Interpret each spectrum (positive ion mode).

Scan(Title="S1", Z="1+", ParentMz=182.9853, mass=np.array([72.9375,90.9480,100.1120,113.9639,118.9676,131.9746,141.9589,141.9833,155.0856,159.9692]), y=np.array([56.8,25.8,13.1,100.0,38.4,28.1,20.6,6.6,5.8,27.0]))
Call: Likely inorganic or metal-containing ion. (p = 0.80). It comes off at 4.5 min.

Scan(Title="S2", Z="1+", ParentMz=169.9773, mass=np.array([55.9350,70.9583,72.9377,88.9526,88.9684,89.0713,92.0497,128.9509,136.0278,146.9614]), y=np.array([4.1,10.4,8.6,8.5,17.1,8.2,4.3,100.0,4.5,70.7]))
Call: Likely inorganic or metal-containing ion. (p = 0.80). It comes off at 4.4 min.

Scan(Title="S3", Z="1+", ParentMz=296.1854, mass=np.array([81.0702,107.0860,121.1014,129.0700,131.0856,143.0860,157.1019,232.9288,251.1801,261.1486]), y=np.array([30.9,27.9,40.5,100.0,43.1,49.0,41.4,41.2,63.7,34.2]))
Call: Ion C16H26NO4+, likely [M+NH4]+ of C16H22O4; structure open. (p = 0.73). It comes off at 4.3 min.

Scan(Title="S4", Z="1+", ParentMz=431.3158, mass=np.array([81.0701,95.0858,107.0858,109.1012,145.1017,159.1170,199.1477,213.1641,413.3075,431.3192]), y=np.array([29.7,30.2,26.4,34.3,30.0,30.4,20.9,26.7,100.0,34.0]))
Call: Ion formula C27H43O4+; adduct and structure open. Likely class: Steroids and steroid derivatives. (p = 1.00). It comes off at 4.5 min.

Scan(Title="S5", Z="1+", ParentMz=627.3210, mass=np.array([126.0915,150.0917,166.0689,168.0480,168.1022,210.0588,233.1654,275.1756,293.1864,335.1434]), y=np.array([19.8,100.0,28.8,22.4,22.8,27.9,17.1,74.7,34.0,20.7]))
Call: Ion formula probably C33H47N4O6S+. (p = 0.81). It comes off at 4.6 min.

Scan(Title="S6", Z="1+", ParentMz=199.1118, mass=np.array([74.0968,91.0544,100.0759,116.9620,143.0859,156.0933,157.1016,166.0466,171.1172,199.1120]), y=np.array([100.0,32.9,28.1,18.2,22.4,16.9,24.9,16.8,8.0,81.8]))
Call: Ion formula C14H15O+; adduct and structure open. This scan alone may not settle the call. It comes off at 4.4 min.

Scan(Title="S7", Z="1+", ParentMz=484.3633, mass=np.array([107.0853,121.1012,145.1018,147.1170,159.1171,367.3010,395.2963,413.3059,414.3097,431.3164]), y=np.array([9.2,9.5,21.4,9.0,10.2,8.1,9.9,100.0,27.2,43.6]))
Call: Ion C27H50NO6+, likely [M+NH4]+ of C27H46O6; structure open. (p = 0.93). It comes off at 4.5 min.
Chance of each structure for C27H46O6 [M+NH4]+: CC(CCC(O)C(C)C(=O)O)C1CCC2C3C(O)CC4CC(O)CCC4(C)C3CC(O)C12C, p=17% | CC(CCCC(C)(O)C(=O)O)C1CCC2C3C(O)CC4CC(O)CCC4(C)C3CC(O)C12C, p=9% | CC(CCCC(C)C1CCC2C3C(O)CC4CC(O)C(O)CC4(C)C3CC(O)C12C)C(=O)O, p=5% | CC(CC(O)CC(C)C1CCC2C3C(O)CC4CC(O)CCC4(C)C3CC(O)C12C)C(=O)O, p=4% | CC(CCC(O)C(C)C(=O)O)C1C(O)CC2C3C(O)CC4CC(O)CCC4(C)C3CCC21C, p=3% | not listed, p=62%

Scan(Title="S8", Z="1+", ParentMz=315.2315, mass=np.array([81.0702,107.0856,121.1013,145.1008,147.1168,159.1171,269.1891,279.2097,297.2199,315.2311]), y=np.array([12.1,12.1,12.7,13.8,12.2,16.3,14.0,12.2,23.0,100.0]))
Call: Ion formula C21H31O2+; adduct and structure open. (p = 1.00). It comes off at 4.3 min.
Chance of each structure for C21H30O2 [M+H]+: CC(=O)C1CCC2=C3CC=C4CC(O)CCC4(C)C3CCC21C, p=20% | not listed, p=80%

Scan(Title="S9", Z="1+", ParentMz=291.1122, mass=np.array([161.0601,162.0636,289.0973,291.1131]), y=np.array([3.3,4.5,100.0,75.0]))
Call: Ion formula probably C18H15N2O2+. This scan alone may not settle the call. It comes off at 4.4 min.

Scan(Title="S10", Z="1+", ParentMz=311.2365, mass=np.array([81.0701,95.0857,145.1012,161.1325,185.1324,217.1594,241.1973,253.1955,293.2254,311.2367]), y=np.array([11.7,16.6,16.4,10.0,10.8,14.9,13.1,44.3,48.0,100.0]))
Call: Ion formula C22H31O+; adduct and structure open. (p = 0.99). It comes off at 4.5 min.
Chance of each structure for C22H32O2 [M+H-H2O]+: CC(C=O)C1CCC2C3=CC=C4CC(O)CCC4(C)C3CCC21C, p=30% | CC#CC1(O)CCC2C3CCC4CC(=O)CCC4(C)C3CCC21C, p=3% | not listed, p=67%

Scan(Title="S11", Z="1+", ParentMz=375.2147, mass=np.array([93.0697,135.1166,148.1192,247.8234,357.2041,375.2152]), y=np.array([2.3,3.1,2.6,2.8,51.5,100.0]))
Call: Ion C20H32NaO5+, likely [M+Na]+ of C20H32O5; structure open. (p = 0.78). It comes off at 4.4 min.
Chance of each structure for C20H32O5 [M+Na]+: Prostaglandin E2, CCCCCC(O)C=CC1C(O)CC(=O)C1CC=CCCCC(=O)O, p=41% | PGI2, CCCCCC(O)C=CC1C(O)CC2OC(=CCCCC(=O)O)CC21, p=20% | PGD2 (LMFA03010004), CCCCCC(O)C=CC1C(=O)CC(O)C1CC=CCCCC(=O)O, p=10% | Prostaglandin H2, CCCCCC(O)C=CC1C2CC(OO2)C1CC=CCCCC(=O)O, p=3% | not listed, p=26%

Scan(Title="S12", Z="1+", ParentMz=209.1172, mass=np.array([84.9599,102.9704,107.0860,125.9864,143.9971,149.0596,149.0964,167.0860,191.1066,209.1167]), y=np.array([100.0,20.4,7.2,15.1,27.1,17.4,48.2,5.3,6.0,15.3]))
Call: Ion formula C12H17O3+; adduct and structure open. Much of the strong signal is not assigned to this ion. It comes off at 4.4 min.

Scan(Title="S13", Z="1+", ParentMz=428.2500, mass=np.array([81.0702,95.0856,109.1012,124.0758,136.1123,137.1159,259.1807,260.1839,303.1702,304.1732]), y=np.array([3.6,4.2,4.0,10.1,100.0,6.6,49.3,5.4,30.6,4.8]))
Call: Low-mass fragments fit 136.1123 C9H14N+, 124.0758 C7H10NO+. It comes off at 4.6 min.

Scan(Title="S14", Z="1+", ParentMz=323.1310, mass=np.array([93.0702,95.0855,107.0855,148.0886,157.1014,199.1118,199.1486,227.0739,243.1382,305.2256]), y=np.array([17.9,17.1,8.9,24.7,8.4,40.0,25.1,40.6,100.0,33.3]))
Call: Candidate ion formulas, none certain: C17H23O4S+ (score 0.67, explains 83%). Low-mass fragments fit 157.1014 C12H13+, 107.0855 C8H11+, 95.0855 C7H11+, 93.0702 C7H9+. It comes off at 4.4 min.

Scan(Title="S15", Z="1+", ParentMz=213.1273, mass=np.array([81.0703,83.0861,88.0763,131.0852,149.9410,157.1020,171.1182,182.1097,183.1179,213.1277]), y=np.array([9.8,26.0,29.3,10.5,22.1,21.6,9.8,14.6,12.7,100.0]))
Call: Ion formula C15H17O+; adduct and structure open. This scan alone may not settle the call. It comes off at 4.4 min.

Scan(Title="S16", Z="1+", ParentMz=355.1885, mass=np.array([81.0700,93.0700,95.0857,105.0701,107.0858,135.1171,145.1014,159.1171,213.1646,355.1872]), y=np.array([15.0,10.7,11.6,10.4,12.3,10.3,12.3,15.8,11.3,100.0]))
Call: Ion C20H28NaO4+, likely [M+Na]+ of C20H28O4; structure open. (p = 0.76). It comes off at 4.4 min.

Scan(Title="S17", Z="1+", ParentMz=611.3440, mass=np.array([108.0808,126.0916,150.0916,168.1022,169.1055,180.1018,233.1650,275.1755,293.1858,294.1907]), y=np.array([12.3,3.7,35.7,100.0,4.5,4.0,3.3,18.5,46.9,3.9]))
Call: Ion formula probably C33H47N4O7+. Likely class: Tetrapyrroles and derivatives. (p = 0.85). It comes off at 4.5 min.

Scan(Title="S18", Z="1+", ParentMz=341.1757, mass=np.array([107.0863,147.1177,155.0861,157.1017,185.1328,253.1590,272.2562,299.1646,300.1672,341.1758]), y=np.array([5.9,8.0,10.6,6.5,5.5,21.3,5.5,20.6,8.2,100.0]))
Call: Neutral losses: C2H2O to 299.1646. Low-mass fragments fit 157.1017 C12H13+, 155.0861 C12H11+, 147.1177 C11H15+, 107.0863 C8H11+. It comes off at 4.6 min.

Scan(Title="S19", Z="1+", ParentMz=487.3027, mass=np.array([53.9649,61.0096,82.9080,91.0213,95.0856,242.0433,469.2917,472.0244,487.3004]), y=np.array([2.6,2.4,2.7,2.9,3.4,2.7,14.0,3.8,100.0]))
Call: Candidate ion formulas, none certain: C24H43N2O8+ (score 0.14, explains 46%). Neutral losses: H2O to 469.2917. Low-mass fragments fit 95.0856 C7H11+. It comes off at 4.5 min.

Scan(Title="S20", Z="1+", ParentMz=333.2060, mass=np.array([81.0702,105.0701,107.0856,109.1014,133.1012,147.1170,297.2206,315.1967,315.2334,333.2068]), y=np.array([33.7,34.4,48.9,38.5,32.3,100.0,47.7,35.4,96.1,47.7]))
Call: Ion formula probably C20H29O4+. (p = 0.76). It comes off at 4.5 min.

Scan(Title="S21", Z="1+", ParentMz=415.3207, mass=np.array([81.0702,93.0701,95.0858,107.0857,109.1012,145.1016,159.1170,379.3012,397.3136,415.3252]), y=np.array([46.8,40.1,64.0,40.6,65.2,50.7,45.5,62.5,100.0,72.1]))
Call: Neutral losses: 2 H2O to 379.3012. Low-mass fragments fit 159.1170 C12H15+, 145.1016 C11H13+, 109.1012 C8H13+, 107.0857 C8H11+, 95.0858 C7H11+, 93.0701 C7H9+, 81.0702 C6H9+. It comes off at 4.4 min.

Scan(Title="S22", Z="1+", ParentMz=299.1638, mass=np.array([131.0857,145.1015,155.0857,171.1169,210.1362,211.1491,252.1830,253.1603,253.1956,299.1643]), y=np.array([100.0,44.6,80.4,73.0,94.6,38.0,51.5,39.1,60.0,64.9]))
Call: Ion formula C19H23O3+; adduct and structure open. This scan alone may not settle the call. (p = 0.96). It comes off at 4.5 min.

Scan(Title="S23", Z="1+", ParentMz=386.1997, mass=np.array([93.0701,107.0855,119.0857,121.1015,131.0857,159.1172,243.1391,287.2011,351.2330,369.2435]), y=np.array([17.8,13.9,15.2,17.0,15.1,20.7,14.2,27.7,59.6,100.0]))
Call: Low-mass fragments fit 159.1172 C12H15+, 131.0857 C10H11+, 121.1015 C9H13+, 119.0857 C9H11+, 107.0855 C8H11+, 93.0701 C7H9+. It comes off at 4.4 min.

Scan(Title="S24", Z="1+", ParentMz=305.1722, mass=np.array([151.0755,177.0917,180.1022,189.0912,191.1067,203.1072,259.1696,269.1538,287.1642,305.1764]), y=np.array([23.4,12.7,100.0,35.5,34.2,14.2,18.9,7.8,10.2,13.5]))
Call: Ion formula probably C18H25O4+. (p = 0.76). It comes off at 4.5 min.

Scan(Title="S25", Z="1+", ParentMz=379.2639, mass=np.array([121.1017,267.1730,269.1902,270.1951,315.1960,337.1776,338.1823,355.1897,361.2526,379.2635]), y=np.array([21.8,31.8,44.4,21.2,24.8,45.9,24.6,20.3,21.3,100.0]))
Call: Low-mass fragments fit 121.1017 C9H13+. It comes off at 4.6 min.

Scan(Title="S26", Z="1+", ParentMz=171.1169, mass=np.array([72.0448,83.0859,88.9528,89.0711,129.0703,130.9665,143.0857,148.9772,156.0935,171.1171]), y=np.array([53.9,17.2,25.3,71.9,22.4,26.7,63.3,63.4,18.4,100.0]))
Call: Ion formula C13H15+; adduct and structure open. This scan alone may not settle the call. It comes off at 4.4 min.

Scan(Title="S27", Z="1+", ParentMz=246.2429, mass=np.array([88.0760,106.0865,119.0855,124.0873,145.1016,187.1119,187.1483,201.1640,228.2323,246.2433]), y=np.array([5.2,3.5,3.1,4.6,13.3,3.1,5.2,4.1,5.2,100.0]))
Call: Ion formula probably C14H32NO2+. It comes off at 4.3 min.

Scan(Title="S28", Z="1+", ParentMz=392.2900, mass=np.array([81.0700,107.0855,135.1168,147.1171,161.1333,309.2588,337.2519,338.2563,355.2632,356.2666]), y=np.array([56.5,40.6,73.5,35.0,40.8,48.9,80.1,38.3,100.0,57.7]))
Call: Candidate ion formulas, none certain: C22H38N3O3+ (score 0.29, explains 88%). Low-mass fragments fit 161.1333 C12H17+, 147.1171 C11H15+, 135.1168 C10H15+, 107.0855 C8H11+, 81.0700 C6H9+. It comes off at 4.4 min.

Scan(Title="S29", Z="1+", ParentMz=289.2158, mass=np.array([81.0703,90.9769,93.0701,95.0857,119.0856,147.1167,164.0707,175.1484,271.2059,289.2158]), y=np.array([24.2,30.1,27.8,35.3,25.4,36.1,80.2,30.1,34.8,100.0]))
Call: Neutral losses: H2O to 271.2059. Low-mass fragments fit 147.1167 C11H15+, 119.0856 C9H11+, 95.0857 C7H11+, 93.0701 C7H9+, 81.0703 C6H9+. It comes off at 4.3 min.

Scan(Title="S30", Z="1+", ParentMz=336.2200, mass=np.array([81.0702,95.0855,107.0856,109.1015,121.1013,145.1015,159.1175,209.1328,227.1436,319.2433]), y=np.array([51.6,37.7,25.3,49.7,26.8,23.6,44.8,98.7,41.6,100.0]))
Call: Reads as calcium adduct ion (CaC18H34NO2+). (p = 0.53). It comes off at 4.4 min.

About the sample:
Source: Rattus norvegicus
MS platform: Q Exactive
Preparation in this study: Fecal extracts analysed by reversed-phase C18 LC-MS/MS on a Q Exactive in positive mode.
Sample metadata: treatment: prebiotic diet; material: feces; setting: normal light-dark cycle
Study: ONR Primary - Rat - fecal
